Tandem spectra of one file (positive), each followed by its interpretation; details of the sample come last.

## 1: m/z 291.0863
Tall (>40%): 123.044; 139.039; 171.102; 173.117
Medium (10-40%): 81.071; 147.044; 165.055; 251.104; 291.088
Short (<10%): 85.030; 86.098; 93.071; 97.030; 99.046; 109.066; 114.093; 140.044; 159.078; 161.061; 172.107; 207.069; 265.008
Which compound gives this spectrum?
Composition C15H15O6+; not identified further. This scan alone may not settle the call. RT = 64 s

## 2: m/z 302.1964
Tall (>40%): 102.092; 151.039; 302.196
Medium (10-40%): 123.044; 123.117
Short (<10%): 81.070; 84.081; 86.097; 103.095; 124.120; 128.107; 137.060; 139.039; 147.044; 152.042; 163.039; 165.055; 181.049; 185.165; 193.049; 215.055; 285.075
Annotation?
Likely CC1(C)CC(OC(=O)CCC(=O)O)CC(C)(C)N1CCO (C15H27NO5, [M+H]+). Confidence 0.70. RT = 48 s.
Peaks:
- 81.070: C6H9+
- 84.081: C5H10N+ tetrahydropyridinium (piperidine type)
- 86.097: C5H12N+
- 102.092: C5H12NO+
- 123.044: C7H7O2+ (loss of C8H21NO3)
- 123.117: C9H15+ (loss of C6H13NO5)
- 139.039: C7H7O3+ (loss of C8H21NO2)
- 147.044: C9H7O2+ (loss of C6H21NO3)
- 151.039: C8H7O3+ (loss of C7H21NO2)
- 165.055: C9H9O3+ (loss of C6H19NO2)
- 302.196: precursor
Candidates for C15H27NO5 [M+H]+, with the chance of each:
- CC1(C)CC(OC(=O)CCC(=O)O)CC(C)(C)N1CCO 70%
- not listed 30%

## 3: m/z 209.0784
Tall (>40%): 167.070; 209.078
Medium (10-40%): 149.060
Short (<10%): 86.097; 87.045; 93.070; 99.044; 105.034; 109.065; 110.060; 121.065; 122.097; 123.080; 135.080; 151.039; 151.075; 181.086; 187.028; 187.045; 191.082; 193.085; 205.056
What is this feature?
Ion C9H14NaO4+, likely [M+Na]+ of C9H14O4; structure open. Another ion of the same compound would help confirm this. Confidence 0.84. RT = 53 s.
Peaks:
- 105.034: C7H5O+ (loss of C2H9NaO3)
- 121.065: C8H9O+ (loss of CH5NaO3)
- 135.080: C9H11O+ (loss of H3NaO3)
- 149.060: C9H9O2+ (loss of H5NaO2)
- 167.070: C9H11O3+ (loss of H3NaO)
- 209.078: precursor

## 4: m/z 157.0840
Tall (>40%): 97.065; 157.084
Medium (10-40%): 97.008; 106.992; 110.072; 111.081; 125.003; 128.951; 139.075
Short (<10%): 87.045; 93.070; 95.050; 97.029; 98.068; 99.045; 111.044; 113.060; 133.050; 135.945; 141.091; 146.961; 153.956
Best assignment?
Best ion formula, uncertain: C6H14NaO3+. This spectrum alone may not be enough to confirm it. RT = 52 s

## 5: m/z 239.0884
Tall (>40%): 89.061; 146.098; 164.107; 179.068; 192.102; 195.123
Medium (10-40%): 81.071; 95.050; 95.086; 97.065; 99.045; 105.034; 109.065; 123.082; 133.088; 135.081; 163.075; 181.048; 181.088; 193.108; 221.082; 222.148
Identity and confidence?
Mass differences fit C2H4O2 to 179.068. Fragments with one fitting formula: 109.065 C7H9O+, 99.045 C5H7O2+, 97.065 C6H9O+, 95.086 C7H11+, 95.050 C6H7O+, 81.071 C6H9+. RT = 47 s

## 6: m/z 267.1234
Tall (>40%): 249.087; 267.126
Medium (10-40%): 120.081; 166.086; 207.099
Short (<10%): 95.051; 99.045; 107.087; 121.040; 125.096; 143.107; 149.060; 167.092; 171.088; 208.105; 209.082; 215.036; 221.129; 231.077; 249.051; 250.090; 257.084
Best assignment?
Fragments with one fitting formula: 143.107 C8H15O2+, 125.096 C8H13O+, 120.081 C8H10N+. RT = 62 s

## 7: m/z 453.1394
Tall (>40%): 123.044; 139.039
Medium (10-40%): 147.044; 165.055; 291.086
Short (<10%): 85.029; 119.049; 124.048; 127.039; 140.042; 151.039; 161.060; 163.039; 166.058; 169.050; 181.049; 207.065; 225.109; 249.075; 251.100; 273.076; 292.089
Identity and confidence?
[M+H]+ of C21H24O11; a weak lead is Catechin 7-O-glucopyranoside, OCC1OC(Oc2cc(O)c3c(c2)OC(c2ccc(O)c(O)c2)C(O)C3)C(O)C(O)C1O or something close to it. Class: Flavonoids. Confidence 0.50. RT = 56 s.
Peaks:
- 123.044: C7H7O2+
- 139.039: C7H7O3+
- 147.044: C9H7O2+
- 151.039: C8H7O3+
- 165.055: C9H9O3+
- 207.065: C11H11O4+
- 291.086: C15H15O6+ (loss of C6H10O5)
Candidates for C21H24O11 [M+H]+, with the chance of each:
- Catechin 7-O-glucopyranoside, OCC1OC(Oc2cc(O)c3c(c2)OC(c2ccc(O)c(O)c2)C(O)C3)C(O)C(O)C1O 50%
- Catechin-5-O-glucoside, OCC1OC(Oc2cc(O)cc3c2CC(O)C(c2ccc(O)c(O)c2)O3)C(O)C(O)C1O 17%
- Catechin 4'-O-glucopyranoside, OCC1OC(Oc2ccc(C3Oc4cc(O)cc(O)c4CC3O)cc2O)C(O)C(O)C1O 7%
- Catechin 3'-glucoside, OCC1OC(Oc2cc(C3Oc4cc(O)cc(O)c4CC3O)ccc2O)C(O)C(O)C1O 5%
- not listed 21%

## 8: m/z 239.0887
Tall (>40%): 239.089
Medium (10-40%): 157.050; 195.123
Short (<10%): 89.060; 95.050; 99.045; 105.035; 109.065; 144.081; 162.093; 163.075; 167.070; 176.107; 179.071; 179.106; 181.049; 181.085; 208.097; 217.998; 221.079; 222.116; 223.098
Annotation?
Mass differences fit H2O to 221.079. Fragments with one fitting formula: 144.081 C10H10N+, 109.065 C7H9O+, 99.045 C5H7O2+, 95.050 C6H7O+, 89.060 C4H9O2+. RT = 53 s

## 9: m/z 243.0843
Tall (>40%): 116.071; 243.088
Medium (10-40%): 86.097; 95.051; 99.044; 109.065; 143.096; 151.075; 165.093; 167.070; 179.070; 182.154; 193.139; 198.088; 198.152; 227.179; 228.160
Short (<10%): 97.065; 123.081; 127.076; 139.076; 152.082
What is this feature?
Fragments with one fitting formula: 127.076 C7H11O2+, 99.044 C5H7O2+, 97.065 C6H9O+. RT = 51 s

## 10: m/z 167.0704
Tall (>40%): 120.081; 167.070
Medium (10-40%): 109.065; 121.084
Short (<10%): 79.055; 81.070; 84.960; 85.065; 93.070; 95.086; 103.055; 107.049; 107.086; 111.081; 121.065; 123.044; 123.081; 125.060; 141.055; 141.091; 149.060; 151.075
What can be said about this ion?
Fragments with one fitting formula: 123.044 C7H7O2+, 109.065 C7H9O+, 107.049 C7H7O+, 81.070 C6H9+. RT = 52 s

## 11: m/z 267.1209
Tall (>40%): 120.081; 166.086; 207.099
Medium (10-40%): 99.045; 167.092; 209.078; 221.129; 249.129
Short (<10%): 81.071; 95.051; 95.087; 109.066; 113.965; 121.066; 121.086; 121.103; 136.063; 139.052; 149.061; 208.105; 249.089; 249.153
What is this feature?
Mass differences fit C2H4O2 to 207.099. Fragments with one fitting formula: 120.081 C8H10N+, 99.045 C5H7O2+. RT = 68 s

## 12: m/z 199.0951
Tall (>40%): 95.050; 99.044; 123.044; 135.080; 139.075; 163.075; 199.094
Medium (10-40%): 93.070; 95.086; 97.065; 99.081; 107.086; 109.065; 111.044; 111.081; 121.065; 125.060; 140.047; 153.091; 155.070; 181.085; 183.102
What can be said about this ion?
Mass differences fit H2O to 181.085, 2 H2O to 163.075, C2H4O2 to 139.075, CH2O2 + H2O to 135.080. Fragments with one fitting formula: 135.080 C9H11O+, 125.060 C7H9O2+, 123.044 C7H7O2+, 121.065 C8H9O+, 111.081 C7H11O+, 111.044 C6H7O2+, 109.065 C7H9O+, 107.086 C8H11+, 99.081 C6H11O+, 99.044 C5H7O2+, 97.065 C6H9O+, 95.086 C7H11+, 95.050 C6H7O+, 93.070 C7H9+. RT = 50 s

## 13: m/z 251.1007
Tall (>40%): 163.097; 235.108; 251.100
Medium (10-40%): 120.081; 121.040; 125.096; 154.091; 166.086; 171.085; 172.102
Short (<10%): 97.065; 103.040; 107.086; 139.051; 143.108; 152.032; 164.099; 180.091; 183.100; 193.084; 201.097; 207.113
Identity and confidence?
Fragments with one fitting formula: 125.096 C8H13O+, 120.081 C8H10N+, 103.040 C4H7O3+, 97.065 C6H9O+. RT = 59 s

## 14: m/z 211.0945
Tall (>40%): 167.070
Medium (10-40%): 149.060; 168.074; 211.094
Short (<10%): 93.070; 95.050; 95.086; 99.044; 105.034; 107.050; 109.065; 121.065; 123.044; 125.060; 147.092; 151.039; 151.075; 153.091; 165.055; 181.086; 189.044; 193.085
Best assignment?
Best ion formula, uncertain: C9H16NaO4+. This spectrum alone may not be enough to confirm it. RT = 51 s

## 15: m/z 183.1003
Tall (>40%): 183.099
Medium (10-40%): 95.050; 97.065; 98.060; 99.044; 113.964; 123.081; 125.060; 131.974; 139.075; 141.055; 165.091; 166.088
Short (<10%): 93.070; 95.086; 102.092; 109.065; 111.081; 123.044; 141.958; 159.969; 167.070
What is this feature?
Mass differences fit H2O to 165.091, C3H6 to 141.055. Fragments with one fitting formula: 141.055 C7H9O3+, 125.060 C7H9O2+, 123.044 C7H7O2+, 111.081 C7H11O+, 109.065 C7H9O+, 102.092 C5H12NO+, 99.044 C5H7O2+, 97.065 C6H9O+, 95.086 C7H11+, 95.050 C6H7O+, 93.070 C7H9+. RT = 54 s

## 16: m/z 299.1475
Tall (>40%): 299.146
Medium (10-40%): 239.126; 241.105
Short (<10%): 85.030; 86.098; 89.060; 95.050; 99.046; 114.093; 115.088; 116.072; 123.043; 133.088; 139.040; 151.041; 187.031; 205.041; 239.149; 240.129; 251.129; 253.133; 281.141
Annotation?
Best ion formula, uncertain: C11H19N6O4+. This scan alone may not settle the call. RT = 62 s

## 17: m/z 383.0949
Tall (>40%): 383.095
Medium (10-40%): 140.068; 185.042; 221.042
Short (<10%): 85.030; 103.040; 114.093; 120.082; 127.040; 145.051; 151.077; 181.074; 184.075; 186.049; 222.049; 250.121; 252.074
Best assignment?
Mass differences fit C6H10O5 to 221.042. Fragments with one fitting formula: 145.051 C7H5N4+. RT = 65 s

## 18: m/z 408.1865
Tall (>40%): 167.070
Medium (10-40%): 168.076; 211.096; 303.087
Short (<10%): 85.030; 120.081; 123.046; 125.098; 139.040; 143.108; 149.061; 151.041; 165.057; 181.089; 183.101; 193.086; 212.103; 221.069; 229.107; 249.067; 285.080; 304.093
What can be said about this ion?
[M+NH4]+ of C17H26O10; a weak lead is COc1cc(CC(O)CO)cc(OC)c1OC1OC(CO)C(O)C(O)C1O or something close to it. Confidence 0.51. RT = 57 s.
Peaks:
- 167.070: C9H11O3+
- 193.086: C11H13O3+
- 211.096: C11H15O4+ (loss of C6H15NO6)
- 229.107: C11H17O5+ (loss of C6H13NO5)
Candidates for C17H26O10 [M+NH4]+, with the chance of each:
- COc1cc(CC(O)CO)cc(OC)c1OC1OC(CO)C(O)C(O)C1O 51%
- Todatriol glucoside, COc1cc(CC(O)COC2OC(CO)C(O)C(O)C2O)cc(O)c1OC 10%
- COc1cc(CC(O)COC2OC(CO)C(O)C(O)C2O)cc(OC)c1O 6%
- not listed 33%

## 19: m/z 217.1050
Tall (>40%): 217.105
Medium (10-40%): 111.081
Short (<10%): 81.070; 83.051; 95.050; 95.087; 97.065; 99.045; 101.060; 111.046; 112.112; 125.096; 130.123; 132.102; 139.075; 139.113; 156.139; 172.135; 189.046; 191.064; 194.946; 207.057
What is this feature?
Fragments with one fitting formula: 112.112 C7H14N+, 81.070 C6H9+. RT = 55 s

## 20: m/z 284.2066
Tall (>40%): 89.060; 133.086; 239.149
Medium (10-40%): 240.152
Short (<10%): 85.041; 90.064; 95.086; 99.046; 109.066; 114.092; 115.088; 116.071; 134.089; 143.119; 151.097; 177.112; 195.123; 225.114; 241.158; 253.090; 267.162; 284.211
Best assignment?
Tentatively 3,6,9,12,15-Pentaoxaheptadecan-1-ol, CCOCCOCCOCCOCCOCCO (C12H26O6, [M+NH4]+). Class: Organooxygen compounds. Confidence 0.54. RT = 65 s.
Peaks:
- 89.060: C4H9O2+ (loss of C8H21NO4)
- 133.086: C6H13O3+ (loss of C6H17NO3)
- 151.097: C6H15O4+ (loss of C6H15NO2)
- 239.149: C10H23O6+ (loss of C2H7N)
Candidates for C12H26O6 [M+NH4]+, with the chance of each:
- 3,6,9,12,15-Pentaoxaheptadecan-1-ol, CCOCCOCCOCCOCCOCCO 54%
- not listed 46%

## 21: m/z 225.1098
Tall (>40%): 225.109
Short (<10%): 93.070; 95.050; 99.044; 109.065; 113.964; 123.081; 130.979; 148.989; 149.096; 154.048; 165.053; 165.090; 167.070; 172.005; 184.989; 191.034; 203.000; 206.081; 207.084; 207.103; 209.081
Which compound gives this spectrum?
Best ion formula, uncertain: C10H18NaO4+. This scan alone may not settle the call. RT = 49 s

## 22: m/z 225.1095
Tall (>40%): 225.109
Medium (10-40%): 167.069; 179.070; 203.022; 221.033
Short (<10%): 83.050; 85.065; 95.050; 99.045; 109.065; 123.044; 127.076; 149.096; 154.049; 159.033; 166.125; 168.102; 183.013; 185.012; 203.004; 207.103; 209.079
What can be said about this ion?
Ion C10H18NaO4+, likely [M+Na]+ of C10H18O4; structure open. RT = 55 s

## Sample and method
Organism or sample type: Homo sapiens
Instrument: Q Exactive
Material: skin swab
Project: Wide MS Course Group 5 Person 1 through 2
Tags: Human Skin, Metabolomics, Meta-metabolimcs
